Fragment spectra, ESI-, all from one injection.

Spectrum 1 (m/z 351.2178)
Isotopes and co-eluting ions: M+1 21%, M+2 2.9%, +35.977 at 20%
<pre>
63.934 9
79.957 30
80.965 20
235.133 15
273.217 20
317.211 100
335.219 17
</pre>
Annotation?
Ion formula C20H31O5-; adduct and structure open. Observed at 82 s. Energy setting: 57.

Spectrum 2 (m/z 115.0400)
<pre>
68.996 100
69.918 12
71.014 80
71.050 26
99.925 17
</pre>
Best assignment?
C5H7O3-; most likely C5H8O3 as [M-H]-. No structure assigned. Some main peaks are unassigned, so the spectrum may be mixed. The spectrum may be mixed. Observed at 82 s. Energy setting: 57.

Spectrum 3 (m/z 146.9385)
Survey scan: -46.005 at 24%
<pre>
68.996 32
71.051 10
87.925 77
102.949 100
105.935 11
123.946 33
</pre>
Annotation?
Likely iron adduct ion: FeC2H3O4-. (p = 0.96). Observed at 82 s. Energy setting: 57.

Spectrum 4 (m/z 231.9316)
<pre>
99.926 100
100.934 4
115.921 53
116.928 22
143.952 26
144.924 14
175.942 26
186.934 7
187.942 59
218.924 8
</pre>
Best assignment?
Reads as inorganic or metal-containing ion. (p = 0.80). Observed at 86 s. Energy setting: 57.

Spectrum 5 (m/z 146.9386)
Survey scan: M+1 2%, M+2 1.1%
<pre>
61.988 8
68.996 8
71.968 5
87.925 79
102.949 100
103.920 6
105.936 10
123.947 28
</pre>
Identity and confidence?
Reads as inorganic or metal-containing ion. (p = 0.80). Observed at 86 s. Energy setting: 57.

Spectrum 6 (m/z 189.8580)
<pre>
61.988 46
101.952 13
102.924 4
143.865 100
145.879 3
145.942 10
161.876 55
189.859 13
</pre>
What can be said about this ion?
Reads as inorganic or metal-containing ion. A better scan would help confirm this. (p = 0.78). Observed at 88 s. Energy setting: 57.

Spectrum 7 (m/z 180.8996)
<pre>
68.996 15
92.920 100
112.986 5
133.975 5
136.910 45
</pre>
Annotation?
Reads as inorganic or metal-containing ion. (p = 0.80). Observed at 86 s. Energy setting: 57.

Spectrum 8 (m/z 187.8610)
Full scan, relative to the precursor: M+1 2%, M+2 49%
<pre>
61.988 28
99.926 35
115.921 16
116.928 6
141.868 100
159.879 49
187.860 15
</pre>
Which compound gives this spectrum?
Reads as inorganic or metal-containing ion. (p = 0.80). Observed at 87 s. Energy setting: 57.

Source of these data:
Species: Homo sapiens; Rickettsia parkeri
MS platform: Thermo Q Exactive HF hybrid Orbitrap
Study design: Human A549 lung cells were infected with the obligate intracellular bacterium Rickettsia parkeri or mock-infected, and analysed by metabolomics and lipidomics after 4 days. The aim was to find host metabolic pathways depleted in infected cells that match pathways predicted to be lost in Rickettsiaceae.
This injection: time: 4 days; material: A549 cells; strain: A549; treatment: Rickettsia parkeri infection; genotype: Rickettsia parkeri & human
Title: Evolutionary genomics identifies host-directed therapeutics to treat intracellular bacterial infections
